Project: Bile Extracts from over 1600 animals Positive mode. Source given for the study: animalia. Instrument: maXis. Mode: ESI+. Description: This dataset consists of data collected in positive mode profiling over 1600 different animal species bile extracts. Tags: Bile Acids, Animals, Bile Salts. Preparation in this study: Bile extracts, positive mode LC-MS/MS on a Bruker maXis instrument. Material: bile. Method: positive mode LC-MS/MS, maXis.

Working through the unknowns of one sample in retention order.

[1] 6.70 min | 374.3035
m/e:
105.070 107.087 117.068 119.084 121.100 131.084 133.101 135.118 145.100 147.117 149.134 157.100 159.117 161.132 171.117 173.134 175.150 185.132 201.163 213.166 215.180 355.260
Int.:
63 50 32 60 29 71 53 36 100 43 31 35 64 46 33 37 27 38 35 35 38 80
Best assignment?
Ranked ion formulas (unconfirmed): C24H40NO2+ (85% of fragment height). Under C24H40NO2+: main product ions: 215.180 C16H23+, 201.163 C15H21+, 185.132 C14H17+, 173.134 C13H17+, 171.117 C13H15+, 161.132 C12H17+, 159.117 C12H15+, 157.100 C12H13+, 147.117 C11H15+, 145.100 C11H13+, 135.118 C10H15+, 133.101 C10H13+, 131.084 C10H11+, 121.100 C9H13+, 119.084 C9H11+, 117.068 C9H9+, 107.087 C8H11+, 105.070 C8H9+. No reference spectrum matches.

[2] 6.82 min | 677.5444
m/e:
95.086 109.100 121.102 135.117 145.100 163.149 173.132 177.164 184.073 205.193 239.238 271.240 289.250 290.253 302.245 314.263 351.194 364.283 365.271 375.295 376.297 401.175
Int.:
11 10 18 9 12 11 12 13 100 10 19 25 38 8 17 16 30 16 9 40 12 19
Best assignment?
Fragments with one fitting formula: 163.149 C12H19+, 121.102 C9H13+, 95.086 C7H11+. Formula: undetermined. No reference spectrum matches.

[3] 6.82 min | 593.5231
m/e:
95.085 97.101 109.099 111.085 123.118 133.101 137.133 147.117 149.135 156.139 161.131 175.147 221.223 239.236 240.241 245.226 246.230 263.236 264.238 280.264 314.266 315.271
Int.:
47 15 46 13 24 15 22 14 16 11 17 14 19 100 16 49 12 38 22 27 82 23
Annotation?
Fragments with one fitting formula: 137.133 C10H17+, 123.118 C9H15+, 97.101 C7H13+. Ranked ion formulas (unconfirmed): C36H69N2O4+ (80% of fragment height). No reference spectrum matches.

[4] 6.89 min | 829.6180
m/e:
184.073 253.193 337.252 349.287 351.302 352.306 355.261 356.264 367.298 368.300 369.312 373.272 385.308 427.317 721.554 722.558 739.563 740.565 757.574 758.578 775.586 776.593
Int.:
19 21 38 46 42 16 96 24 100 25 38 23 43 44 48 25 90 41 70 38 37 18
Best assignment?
Losses from the precursor: 3 H2O to 775.586. Formula: undetermined. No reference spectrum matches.

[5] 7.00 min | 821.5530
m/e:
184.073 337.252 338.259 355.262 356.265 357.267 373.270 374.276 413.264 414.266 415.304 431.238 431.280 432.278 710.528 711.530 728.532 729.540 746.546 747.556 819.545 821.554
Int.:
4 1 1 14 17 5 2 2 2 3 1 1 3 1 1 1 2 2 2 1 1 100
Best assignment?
Tentative composition C48H78NaO9+. Another ion of the same compound would help confirm this. (p = 0.70)

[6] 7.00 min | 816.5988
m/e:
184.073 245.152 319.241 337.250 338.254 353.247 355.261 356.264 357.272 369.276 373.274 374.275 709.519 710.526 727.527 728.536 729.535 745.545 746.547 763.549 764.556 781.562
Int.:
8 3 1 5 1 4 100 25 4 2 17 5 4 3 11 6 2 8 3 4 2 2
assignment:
- - - [C24H33O+] - - [C24H35O2+] - - - [C24H37O3+] - - - [C48H71O5+ (H11NO4 lost)] - - - - - - -
Annotation?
Ion C48H82NO9+, likely [M+NH4]+ of C48H78O9; structure open. (p = 0.71).
Chance of each structure for C48H78O9 [M+NH4]+: CC(CCC(=O)OC1CCC2(C)C(C1)CC(O)C1C2CC(O)C2(C)C(C(C)CCC(=O)O)CCC12)C1CCC2C3C(O)CC4CC(O)CCC4(C)C3CC(O)C12C (45%); CC(CCC(=O)OC(=O)CCC(C)C1CCC2C3C(O)CC4CC(O)CCC4(C)C3CC(O)C12C)C1CCC2C3C(O)CC4CC(O)CCC4(C)C3CC(O)C12C (9%); CC(CCC(=O)O)C1CCC2C3C(O)CC4CCCC(C5CC(O)CC6CC(O)C7C8CCC(C(C)CCC(=O)O)C8(C)C(O)CC7C65C)C4(C)C3CC(O)C12C (6%); none of these (40%)

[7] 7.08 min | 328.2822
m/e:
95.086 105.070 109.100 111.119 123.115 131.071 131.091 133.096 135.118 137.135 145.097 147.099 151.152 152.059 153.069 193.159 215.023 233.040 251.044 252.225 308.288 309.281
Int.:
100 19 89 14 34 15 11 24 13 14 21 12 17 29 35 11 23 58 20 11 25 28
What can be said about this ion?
Tentative composition C19H38NO3+.

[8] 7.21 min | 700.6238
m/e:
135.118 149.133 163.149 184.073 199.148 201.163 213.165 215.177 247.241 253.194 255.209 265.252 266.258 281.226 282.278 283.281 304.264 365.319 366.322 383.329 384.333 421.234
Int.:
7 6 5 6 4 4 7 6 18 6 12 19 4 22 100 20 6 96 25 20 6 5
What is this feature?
Fragments with one fitting formula: 163.149 C12H19+, 149.133 C11H17+, 135.118 C10H15+. Formula: undetermined. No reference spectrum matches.

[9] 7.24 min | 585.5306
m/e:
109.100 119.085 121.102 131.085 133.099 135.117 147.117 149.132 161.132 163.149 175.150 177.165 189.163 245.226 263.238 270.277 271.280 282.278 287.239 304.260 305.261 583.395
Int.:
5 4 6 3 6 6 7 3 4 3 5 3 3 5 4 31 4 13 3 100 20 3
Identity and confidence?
Fragments with one fitting formula: 135.117 C10H15+, 121.102 C9H13+. Ranked ion formulas (unconfirmed): C38H69N2O2+ (93% of fragment height). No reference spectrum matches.

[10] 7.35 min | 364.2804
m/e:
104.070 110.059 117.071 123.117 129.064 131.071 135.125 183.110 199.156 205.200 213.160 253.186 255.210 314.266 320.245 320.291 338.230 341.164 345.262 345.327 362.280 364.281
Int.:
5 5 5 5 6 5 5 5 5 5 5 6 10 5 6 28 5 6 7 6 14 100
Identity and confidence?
Losses from the precursor: CO2 to 320.291. Fragments with one fitting formula: 104.070 C4H10NO2+. Formula: undetermined. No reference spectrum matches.

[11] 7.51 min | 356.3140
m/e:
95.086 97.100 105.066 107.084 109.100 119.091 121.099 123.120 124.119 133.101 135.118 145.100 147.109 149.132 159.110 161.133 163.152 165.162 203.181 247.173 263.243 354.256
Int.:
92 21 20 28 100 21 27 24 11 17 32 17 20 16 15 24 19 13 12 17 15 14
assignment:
[C7H11+] [C7H13+] - [C8H11+] [C8H13+] - - - - [C10H13+] - [C11H13+] - [C11H17+] - [C12H17+ (C9H25NO3 lost)] - [C12H21+ (C9H21NO3 lost)] - - - -
Identity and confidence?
Tentative composition C21H42NO3+. (p = 0.54)

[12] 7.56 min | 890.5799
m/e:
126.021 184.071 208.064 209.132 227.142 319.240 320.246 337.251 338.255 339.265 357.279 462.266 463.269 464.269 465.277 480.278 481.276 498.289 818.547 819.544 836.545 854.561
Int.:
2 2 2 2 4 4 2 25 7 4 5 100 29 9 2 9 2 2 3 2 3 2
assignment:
- - - - - [C24H31+] - - - - - - - - - - - - - - - -
What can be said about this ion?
[M+H]+ of C50H83NO10S; a weak lead is CC(CCC(=O)OC1CCC2(C)C(C1)CC(O)C1C2CC(O)C2(C)C(C(C)CCC(=O)NCCS(=O)(=O)O)CCC12)C1CCC2C3C(O)CC4CC(O)CCC4(C)C3CCC12C or something close to it. (p = 0.50)

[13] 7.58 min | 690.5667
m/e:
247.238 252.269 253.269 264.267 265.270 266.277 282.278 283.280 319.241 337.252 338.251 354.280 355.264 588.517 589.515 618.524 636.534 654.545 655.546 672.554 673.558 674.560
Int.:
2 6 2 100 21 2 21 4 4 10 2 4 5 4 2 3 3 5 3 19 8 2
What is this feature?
Losses from the precursor: H2O to 672.554. Ranked ion formulas (unconfirmed): C42H76NO6+ (80% of fragment height). Top candidate: [M+H]+ of C42H75NO6. Under C42H76NO6+: assigned ions: 672.554 C42H74NO5+, 654.545 C42H72NO4+, 355.264 C24H35O2+, 337.252 C24H33O+, 282.278 C18H36NO+, 264.267 C18H34N+, 252.269 C17H34N+. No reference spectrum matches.

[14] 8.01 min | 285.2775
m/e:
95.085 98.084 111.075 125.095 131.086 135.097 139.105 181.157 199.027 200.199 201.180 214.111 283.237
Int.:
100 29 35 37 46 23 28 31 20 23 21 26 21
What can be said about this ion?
Ion C18H37O2+, likely [M+H]+ of C18H36O2; structure open.

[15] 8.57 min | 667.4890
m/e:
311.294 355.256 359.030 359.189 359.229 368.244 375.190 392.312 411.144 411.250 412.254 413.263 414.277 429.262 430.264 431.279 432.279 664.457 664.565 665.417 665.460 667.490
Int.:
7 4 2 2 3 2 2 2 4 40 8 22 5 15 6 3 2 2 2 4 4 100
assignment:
[C20H39O2+] [C22H36NaO2+] - - - - - - - [C24H36NaO4+] - - - - - - - - - - - [precursor]
What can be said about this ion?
Tentative composition C40H68NaO6+. (p = 0.54)

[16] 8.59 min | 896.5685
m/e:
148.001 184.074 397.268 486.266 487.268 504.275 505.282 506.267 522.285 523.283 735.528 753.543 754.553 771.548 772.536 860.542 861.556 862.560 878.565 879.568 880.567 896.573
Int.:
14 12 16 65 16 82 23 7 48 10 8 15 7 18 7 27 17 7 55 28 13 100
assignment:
- - - - - - - - - - - - - - - - - - [C50H81NNaO8S+ (H2O lost)] - - [precursor]
Annotation?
[M+Na]+ of C50H83NO9S; a weak lead is CC(CCC(=O)OC1CCC2(C)C(C1)CC(O)C1C2CCC2(C)C(C(C)CCC(=O)NCCS(=O)(=O)O)CCC12)C1CCC2C3C(O)CC4CC(O)CCC4(C)C3CCC12C or something close to it. Likely class: Steroids and steroid derivatives. Another ion of the same compound would help confirm this. (p = 0.51)

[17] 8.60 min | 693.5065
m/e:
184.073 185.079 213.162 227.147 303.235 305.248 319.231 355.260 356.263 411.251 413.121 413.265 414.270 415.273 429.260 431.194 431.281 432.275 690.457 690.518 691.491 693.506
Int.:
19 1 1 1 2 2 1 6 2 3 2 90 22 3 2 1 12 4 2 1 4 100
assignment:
- - - - - - - - - - - - - - - - [C26H39O5+] - - - - [precursor]
Annotation?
[M+Na]+ of C42H70O6; a weak lead is cholic acid-C18:2, CCCCCC=CCC=CCCCCCCCC(=O)OC1CCC2(C)C(C1)CC(O)C1C2CC(O)C2(C)C(C(C)CCC(=O)O)CCC12 or something close to it. (p = 0.53).
Chance of each structure for C42H70O6 [M+Na]+: cholic acid-C18:2, CCCCCC=CCC=CCCCCCCCC(=O)OC1CCC2(C)C(C1)CC(O)C1C2CC(O)C2(C)C(C(C)CCC(=O)O)CCC12 (53%); none of these (47%)

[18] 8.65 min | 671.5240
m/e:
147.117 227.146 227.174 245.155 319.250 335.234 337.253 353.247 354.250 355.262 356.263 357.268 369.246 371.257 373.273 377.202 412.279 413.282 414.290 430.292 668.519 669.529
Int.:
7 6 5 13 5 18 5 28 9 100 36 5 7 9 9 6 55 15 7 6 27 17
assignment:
[C11H15+] - - [C16H21O2+] [C17H35O5+] [C24H31O+] [C24H33O+] [C24H33O2+] - [C24H35O2+] - - - [C24H35O3+] [C24H37O3+] - - - - - - -
Annotation?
[M+H]+ of C42H70O6; probably cholic acid-C18:2, CCCCCC=CCC=CCCCCCCCC(=O)OC1CCC2(C)C(C1)CC(O)C1C2CC(O)C2(C)C(C(C)CCC(=O)O)CCC12 or a near isomer. (p = 0.76).
Chance of each structure for C42H70O6 [M+H]+: cholic acid-C18:2, CCCCCC=CCC=CCCCCCCCC(=O)OC1CCC2(C)C(C1)CC(O)C1C2CC(O)C2(C)C(C(C)CCC(=O)O)CCC12 (16%); none of these (84%)

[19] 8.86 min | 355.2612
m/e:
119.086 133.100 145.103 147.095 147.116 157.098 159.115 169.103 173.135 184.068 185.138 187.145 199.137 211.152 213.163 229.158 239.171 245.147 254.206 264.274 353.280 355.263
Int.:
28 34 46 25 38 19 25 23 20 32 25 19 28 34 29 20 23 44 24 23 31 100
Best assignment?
Tentative composition C24H35O2+.

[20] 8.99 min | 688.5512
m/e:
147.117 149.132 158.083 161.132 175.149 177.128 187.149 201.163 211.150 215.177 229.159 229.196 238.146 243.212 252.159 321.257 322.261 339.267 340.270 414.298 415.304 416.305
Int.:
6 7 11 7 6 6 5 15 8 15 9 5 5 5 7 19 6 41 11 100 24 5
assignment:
[C11H15+] [C11H17+] - [C12H17+] [C13H19+] [C12H17O+] [C14H19+] [C15H21+] - [C16H23+] [C16H21O+] [C17H25+] - [C18H27+] [C14H22NO3+] [C24H33+] - [C24H35O+] - [C26H40NO3+] - -
Annotation?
[M+H]+ of C42H73NO6; a weak lead is CCCCCCCCCCCCCCCC(=O)OC1CCC2(C)C(CCC3C2CC(O)C2(C)C(C(C)CCC(=O)NCC(=O)O)CCC32)C1 or something close to it. (p = 0.59).
Chance of each structure for C42H73NO6 [M+H]+: CCCCCCCCCCCCCCCC(=O)OC1CCC2(C)C(CCC3C2CC(O)C2(C)C(C(C)CCC(=O)NCC(=O)O)CCC32)C1 (59%); CCCCCCCCCCCCCCCC(=O)OC1CC2C(CCC3CC(O)CCC32C)C2CCC(C(C)CCC(=O)NCC(=O)O)C12C (in silico) (3%); none of these (38%)

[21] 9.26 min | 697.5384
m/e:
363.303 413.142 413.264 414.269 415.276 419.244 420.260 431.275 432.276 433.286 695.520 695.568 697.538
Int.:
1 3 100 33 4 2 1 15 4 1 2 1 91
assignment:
- - [C24H38NaO4+] - [C24H40NaO4+] - - - - - - - [precursor]
Identity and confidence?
[M+Na]+ of C42H74O6; a weak lead is CCCCCCCCCCCCCCCCCC(=O)OC1CCC2(C)C(C1)CC(O)C1C2CC(O)C2(C)C(C(C)CCC(=O)O)CCC12 or something close to it. (p = 0.56).
Chance of each structure for C42H74O6 [M+Na]+: CCCCCCCCCCCCCCCCCC(=O)OC1CCC2(C)C(C1)CC(O)C1C2CC(O)C2(C)C(C(C)CCC(=O)O)CCC12 (56%); none of these (44%)

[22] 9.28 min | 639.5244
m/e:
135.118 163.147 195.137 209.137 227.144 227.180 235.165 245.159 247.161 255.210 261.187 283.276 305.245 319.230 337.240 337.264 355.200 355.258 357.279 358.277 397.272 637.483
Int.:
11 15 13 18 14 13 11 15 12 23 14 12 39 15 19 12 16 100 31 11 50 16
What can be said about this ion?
Fragments with one fitting formula: 135.118 C10H15+. Formula: undetermined. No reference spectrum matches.
